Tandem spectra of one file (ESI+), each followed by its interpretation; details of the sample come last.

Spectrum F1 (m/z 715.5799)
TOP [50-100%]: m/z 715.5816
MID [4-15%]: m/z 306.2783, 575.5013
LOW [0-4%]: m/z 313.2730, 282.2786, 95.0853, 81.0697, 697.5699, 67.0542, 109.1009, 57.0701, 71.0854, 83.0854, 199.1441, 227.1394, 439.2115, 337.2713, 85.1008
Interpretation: Candidate ion formulas, none certain: C40H79N2O8+ 0.85. If right, neutral C40H78N2O8, [M+H]+. Assuming C40H79N2O8+: peaks explained: 697.5699 C40H77N2O7+, 575.5013 C37H67O4+, 313.2730 C19H37O3+, 306.2783 C20H36NO+, 282.2786 C18H36NO+, 227.1394 C11H19N2O3+, 199.1441 C10H19N2O2+, 109.1009 C8H13+, 95.0853 C7H11+, 85.1008 C6H13+, 83.0854 C6H11+, 81.0697 C6H9+, 71.0854 C5H11+, 67.0542 C5H7+, 57.0701 C4H9+. Mass differences fit H2O to 697.5699. RT = 437 s

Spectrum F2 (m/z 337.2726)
TOP [50-100%]: m/z 337.2727 [C21H37O3+ (precursor)]
HIGH [15-50%]: m/z 81.0697 [C6H9+], 95.0853 [C7H11+], 67.0542 [C5H7+], 109.1010 [C8H13+], 69.0698 [C5H9+], 83.0853 [C6H11+], 74.0599
MID [4-15%]: m/z 97.1010 [C7H13+], 57.0337 [C3H5O+], 123.1165 [C9H15+], 55.0544 [C4H7+], 93.0697 [C7H9+], 263.2364 [C18H31O+], 149.0958 [C10H13O+], 133.1009 [C10H13+], 121.1009 [C9H13+], 107.0853 [C8H11+]
Interpretation: Tentatively the lipid MG 18:2 (C21H38O4, [M+H-H2O]+). Confidence 0.70. RT = 461 s

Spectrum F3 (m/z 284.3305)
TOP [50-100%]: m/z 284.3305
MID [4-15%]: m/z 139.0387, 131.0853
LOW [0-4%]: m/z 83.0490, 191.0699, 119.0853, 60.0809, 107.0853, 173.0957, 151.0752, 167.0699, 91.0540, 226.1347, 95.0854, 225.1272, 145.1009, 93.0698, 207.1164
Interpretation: Tentative composition C19H42N+. RT = 440 s

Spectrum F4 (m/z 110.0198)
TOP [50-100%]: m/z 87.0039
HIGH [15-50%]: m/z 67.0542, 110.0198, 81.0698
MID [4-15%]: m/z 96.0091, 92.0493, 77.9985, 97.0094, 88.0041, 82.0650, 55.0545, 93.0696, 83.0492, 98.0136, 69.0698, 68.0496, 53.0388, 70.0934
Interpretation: Likely magnesium adduct ion: MgC2H4N3O+. A better scan would help confirm this. Confidence 0.89. RT = 455 s

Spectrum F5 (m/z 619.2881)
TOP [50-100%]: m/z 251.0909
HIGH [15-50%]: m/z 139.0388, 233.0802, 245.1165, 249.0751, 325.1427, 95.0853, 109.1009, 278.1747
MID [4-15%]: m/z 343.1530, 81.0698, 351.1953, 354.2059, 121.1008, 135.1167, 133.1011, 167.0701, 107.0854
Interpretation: Fragments with one fitting formula: 139.0388 C7H7O3+, 135.1167 C10H15+, 133.1011 C10H13+, 121.1008 C9H13+, 109.1009 C8H13+, 107.0854 C8H11+, 95.0853 C7H11+, 81.0698 C6H9+. RT = 448 s

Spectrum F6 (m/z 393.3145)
TOP [50-100%]: m/z 182.1172, 69.0698 [C5H9+], 393.3152 [C28H41O+ (precursor)]
HIGH [15-50%]: m/z 375.3035 [C28H39+], 213.1633 [C16H21+], 249.1632 [C19H21+], 83.0854 [C6H11+], 225.1633 [C17H21+], 267.1737 [C19H23O+], 251.1788 [C19H23+], 143.0853 [C11H11+], 57.0701 [C4H9+], 157.1008 [C12H13+]
MID [4-15%]: m/z 95.0854 [C7H11+], 170.1172, 175.1115 [C12H15O+], 81.0697 [C6H9+], 337.2046
Interpretation: Composition C28H41O+; not identified further. Class: Steroids and steroid derivatives. Confidence 0.96. RT = 457 s

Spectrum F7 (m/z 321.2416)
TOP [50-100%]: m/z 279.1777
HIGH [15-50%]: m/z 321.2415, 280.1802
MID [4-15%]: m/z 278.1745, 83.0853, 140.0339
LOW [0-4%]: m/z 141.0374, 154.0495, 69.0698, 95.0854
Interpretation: Composition C20H33O3+; not identified further. A better scan would help confirm this. Some main peaks are unassigned, so the spectrum may be mixed. RT = 446 s

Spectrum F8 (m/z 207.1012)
TOP [50-100%]: m/z 207.1011 [C12H15O3+ (precursor)]
MID [4-15%]: m/z 140.0339, 189.0906 [C12H13O2+], 137.0594 [C8H9O2+], 179.1062 [C11H15O2+], 123.0437 [C7H7O2+], 151.0750 [C9H11O2+]
LOW [0-4%]: m/z 161.0957 [C11H13O+], 125.0594 [C7H9O2+], 123.0801 [C8H11O+], 55.0544 [C4H7+], 165.0906 [C10H13O2+], 84.9595, 174.0672 [C11H10O2+•], 166.0492, 143.0852 [C11H11+], 137.0957 [C9H13O+], 151.0388 [C8H7O3+]
Interpretation: Composition C12H15O3+; not identified further. Confidence 0.99. RT = 454 s

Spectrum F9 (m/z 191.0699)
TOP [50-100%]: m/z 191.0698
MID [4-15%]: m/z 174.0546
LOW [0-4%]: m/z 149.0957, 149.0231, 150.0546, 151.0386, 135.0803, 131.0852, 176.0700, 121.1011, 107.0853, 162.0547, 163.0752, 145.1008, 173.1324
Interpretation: Likely calcium adduct ion: CaC5H15N2O3+. Confidence 0.57. RT = 459 s

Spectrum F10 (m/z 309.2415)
TOP [50-100%]: m/z 277.2155 [C18H29O2+], 99.0802 [C6H11O+], 278.1744, 179.1426 [C12H19O+], 71.0854 [C5H11+], 140.0339
HIGH [15-50%]: m/z 151.1114 [C10H15O+], 93.0697 [C7H9+], 81.0697 [C6H9+], 154.0494, 292.1898, 135.1165 [C10H15+], 95.0853 [C7H11+], 107.0853 [C8H11+], 121.1009 [C9H13+], 67.0542 [C5H7+], 69.0698 [C5H9+], 161.1320 [C12H17+]
Interpretation: Tentatively the lipid FA 18:3;O methyl ester (C19H32O3, [M+H]+). Confidence 0.63. RT = 462 s

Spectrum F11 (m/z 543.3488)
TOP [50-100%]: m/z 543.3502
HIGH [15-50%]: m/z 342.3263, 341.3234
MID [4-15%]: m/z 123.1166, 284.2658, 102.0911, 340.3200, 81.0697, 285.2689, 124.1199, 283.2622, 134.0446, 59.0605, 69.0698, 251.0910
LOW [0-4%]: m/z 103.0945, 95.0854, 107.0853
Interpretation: Fragments with one fitting formula: 123.1166 C9H15+, 107.0853 C8H11+, 102.0911 C5H12NO+, 95.0854 C7H11+, 81.0697 C6H9+, 69.0698 C5H9+, 59.0605 C2H7N2+. RT = 455 s

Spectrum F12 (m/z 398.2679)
TOP [50-100%]: m/z 200.0914, 398.2683 [C25H36NO3+ (precursor)], 168.1015 [C9H14NO2+]
HIGH [15-50%]: m/z 380.2588 [C25H34NO2+], 213.1634 [C16H21+], 156.1016 [C8H14NO2+]
MID [4-15%]: m/z 225.1634 [C17H21+], 143.0852 [C11H11+], 214.1069, 217.1945 [C16H25+], 182.1172 [C10H16NO2+], 370.2732 [C24H36NO2+], 95.0854 [C7H11+], 231.1737 [C16H23O+], 352.1424, 109.1010 [C8H13+], 210.1486 [C12H20NO2+], 107.0489 [C7H7O+]
Interpretation: Tentative composition C25H36NO3+. Confidence 0.59. RT = 464 s.
Ranked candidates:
CC1CC(C)C2C(C=CC(C3(C)OC3C)C2C(=O)C2=C(O)C(C(C)C)N(C)C2=O)C1 as [M+H-H2O]+, p=14%
CC=C(C)C1C(C)=CC2C=CCC(C)C2C1C(O)=C1C(=O)C(C(C)C)N(C)C1=O as [M+H]+ (in silico), p=4%
none of these, p=82%

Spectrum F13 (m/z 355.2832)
TOP [50-100%]: m/z 263.2363 [C18H31O+], 81.0697 [C6H9+], 95.0853 [C7H11+], 245.2258 [C18H29+], 337.2725 [C21H37O3+], 109.1010 [C8H13+], 337.1987, 67.0542 [C5H7+]
HIGH [15-50%]: m/z 123.1165 [C9H15+], 121.1009 [C9H13+], 83.0853 [C6H11+], 69.0698 [C5H9+], 97.1010 [C7H13+], 133.1009 [C10H13+], 161.1320 [C12H17+], 149.1321 [C11H17+], 135.1166 [C10H15+], 200.0702
Interpretation: C21H39O4+; most likely C21H38O4 as [M+H]+. No structure assigned. Confidence 0.96. RT = 451 s

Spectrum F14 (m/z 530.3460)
TOP [50-100%]: m/z 133.1009 [C10H13+]
HIGH [15-50%]: m/z 149.0957 [C10H13O+], 189.1117 [C9H17O4+], 171.1011 [C9H15O3+]
MID [4-15%]: m/z 85.0646 [C5H9O+], 153.0906 [C9H13O2+], 134.1042, 111.0802 [C7H11O+], 127.0750 [C7H11O2+], 91.0540 [C7H7+], 485.2886 [C29H41O6+], 57.0700 [C4H9+]
LOW [0-4%]: m/z 147.0801, 337.2002, 69.0698, 81.0697, 109.0645, 85.0282
Interpretation: C31H48NO6+; most likely C31H44O6 as [M+NH4]+. No structure assigned. Class: Benzene and substituted derivatives. Confidence 0.89. RT = 458 s

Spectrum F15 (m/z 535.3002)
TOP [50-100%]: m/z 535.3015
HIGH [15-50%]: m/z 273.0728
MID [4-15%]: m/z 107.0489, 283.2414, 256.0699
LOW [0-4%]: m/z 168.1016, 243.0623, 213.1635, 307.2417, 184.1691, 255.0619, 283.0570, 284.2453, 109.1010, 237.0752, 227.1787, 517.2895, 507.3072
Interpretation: Mass differences fit H2O to 517.2895. Fragments with one fitting formula: 109.1010 C8H13+, 107.0489 C7H7O+. RT = 460 s

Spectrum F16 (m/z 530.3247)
TOP [50-100%]: m/z 107.0489 [C7H7O+], 255.1739 [C18H23O+], 323.2362 [C23H31O+]
HIGH [15-50%]: m/z 133.1010 [C10H13+], 95.0854 [C7H11+], 305.2258 [C23H29+], 295.2412 [C22H31+], 314.1379 [C18H20NO4+], 462.2631 [C29H36NO4+], 191.0700 [C11H11O3+], 145.0646 [C10H9O+], 173.1321 [C13H17+], 281.2254 [C21H29+], 119.0853 [C9H11+], 227.1791 [C17H23+], 135.1167 [C10H15+], 253.1582 [C18H21O+], 171.1161 [C13H15+]
Interpretation: C34H44NO4+; most likely C34H43NO4 as [M+H]+. No structure assigned. Confidence 0.80. RT = 468 s

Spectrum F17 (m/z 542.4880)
TOP [50-100%]: m/z 200.1641 [C11H22NO2+], 542.4881 [C31H64N3O4+ (precursor)]
MID [4-15%]: m/z 326.3045 [C20H40NO2+], 69.0698 [C5H9+], 182.1536 [C11H20NO+], 201.1676
LOW [0-4%]: m/z 72.0807, 98.0599, 107.0853, 83.0853, 134.0444, 191.1054, 86.0598
Interpretation: Tentative composition C31H64N3O4+. Confidence 0.58. RT = 436 s

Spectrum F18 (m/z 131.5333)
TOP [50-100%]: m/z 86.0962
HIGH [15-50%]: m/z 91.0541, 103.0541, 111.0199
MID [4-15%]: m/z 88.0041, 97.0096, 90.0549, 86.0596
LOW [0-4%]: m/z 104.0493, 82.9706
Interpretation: Unknown. RT = 456 s

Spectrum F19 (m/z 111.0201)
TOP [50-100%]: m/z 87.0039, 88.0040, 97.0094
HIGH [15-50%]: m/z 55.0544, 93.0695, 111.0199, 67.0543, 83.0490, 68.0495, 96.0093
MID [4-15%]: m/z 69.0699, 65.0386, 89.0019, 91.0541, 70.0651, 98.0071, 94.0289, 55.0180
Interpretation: Fragments with one fitting formula: 55.0180 C3H3O+. RT = 466 s

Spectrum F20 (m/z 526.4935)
TOP [50-100%]: m/z 526.4930 [C31H64N3O3+ (precursor)], 184.1692 [C11H22NO+]
HIGH [15-50%]: m/z 156.1379 [C9H18NO+]
MID [4-15%]: m/z 326.3043 [C20H40NO2+], 200.1642 [C11H22NO2+], 185.1727
LOW [0-4%]: m/z 127.1115 [C8H15O+], 89.0595, 509.4667, 170.1536, 69.0698, 133.0856, 72.0807, 322.0938, 508.4833, 57.0700, 354.3350, 393.3141
Interpretation: Tentative composition C31H64N3O3+. A better scan would help confirm this. Confidence 0.68. RT = 455 s

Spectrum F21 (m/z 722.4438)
TOP [50-100%]: m/z 72.0807 [C4H10N+], 326.2064 [C16H28N3O4+], 411.2589, 227.1384 [C11H19N2O3+]
HIGH [15-50%]: m/z 199.1436 [C10H19N2O2+]
MID [4-15%]: m/z 327.2096, 86.0597 [C4H8NO+], 412.2622, 95.0853 [C7H11+], 81.0697 [C6H9+], 298.2114 [C15H28N3O3+], 109.1009 [C8H13+]
LOW [0-4%]: m/z 623.3735, 228.1418, 185.1282, 123.1165, 312.1909, 149.1321
Interpretation: Tentative composition C35H60N7O9+. Confidence 0.51. RT = 447 s

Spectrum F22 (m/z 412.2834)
TOP [50-100%]: m/z 214.1068, 182.1171 [C10H16NO2+], 412.2833 [C26H38NO3+ (precursor)]
HIGH [15-50%]: m/z 394.2729 [C26H36NO2+], 170.1171 [C9H16NO2+], 213.1633 [C16H21+]
MID [4-15%]: m/z 196.0963 [C10H14NO3+], 225.1633 [C17H21+], 231.1737 [C16H23O+], 143.0852 [C11H11+], 384.2889 [C25H38NO2+], 217.1945 [C16H25+], 196.1329 [C11H18NO2+], 224.1639 [C13H22NO2+], 215.1103, 201.1632 [C15H21+], 109.1009 [C8H13+], 395.2761
Interpretation: Composition C26H38NO3+; not identified further. Class: Prenol lipids. Confidence 0.99. RT = 459 s

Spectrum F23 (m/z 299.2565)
TOP [50-100%]: m/z 95.0854 [C7H11+], 57.0701 [C4H9+], 71.0855 [C5H11+], 81.0698 [C6H9+], 83.0854 [C6H11+], 69.0698 [C5H9+], 97.1011 [C7H13+], 141.1272 [C9H17O+], 109.1010 [C8H13+], 248.0548, 107.0489 [C7H7O+], 123.1165 [C9H15+]
HIGH [15-50%]: m/z 67.0542 [C5H7+], 299.2579 [C18H35O3+ (precursor)], 194.1173, 60.0446, 111.1166 [C8H15+], 263.2362 [C18H31O+]
Interpretation: C18H35O3+; most likely C18H34O3 as [M+H]+. No structure assigned. Class: Fatty Acyls. Confidence 0.81. RT = 441 s.
Ranked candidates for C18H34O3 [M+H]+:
9-Oxooctadecanoic acid, CCCCCCCCCC(=O)CCCCCCCC(=O)O, p=46%
10-Oxooctadecanoic acid, CCCCCCCCC(=O)CCCCCCCCC(=O)O, p=5%
FA 18:1+1O, CCCCCCCCC1OC1CCCCCCCC(=O)O, p=4%
none of these, p=45%

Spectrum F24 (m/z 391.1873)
TOP [50-100%]: m/z 391.1870 [C23H28NaO4+ (precursor)]
HIGH [15-50%]: m/z 149.0231 [C8H5O3+]
MID [4-15%]: m/z 373.2003, 251.0909, 233.0803 [C13H13O4+], 279.0984 [C16H16NaO3+], 71.0855 [C5H11+]
LOW [0-4%]: m/z 167.0336 [C8H7O4+], 57.0701 [C4H9+], 265.0831 [C15H14NaO3+], 69.0699 [C5H9+], 162.0286, 239.0675 [C13H12NaO3+], 261.1631 [C20H21+], 374.2034, 107.0853 [C8H11+], 150.0269, 373.2808
Interpretation: Tentative composition C23H28NaO4+. This ion alone may not settle the call. Confidence 0.64. RT = 442 s

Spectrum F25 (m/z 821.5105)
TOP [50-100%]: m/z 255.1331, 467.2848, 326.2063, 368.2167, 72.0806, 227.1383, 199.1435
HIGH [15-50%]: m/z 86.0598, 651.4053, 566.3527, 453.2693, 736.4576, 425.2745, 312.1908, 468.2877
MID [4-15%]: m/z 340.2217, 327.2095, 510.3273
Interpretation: Fragments with one fitting formula: 86.0598 C4H8NO+, 72.0806 C4H10N+. RT = 435 s

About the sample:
Source given for the study: Alternaria
Instrument: Q Exactive
Extract: ethyl acetate
Method: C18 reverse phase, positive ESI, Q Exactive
Time: 3 weeks
Material: fungal culture extract
Data set: Chemical and Genetic Fungal Diversity
Accession: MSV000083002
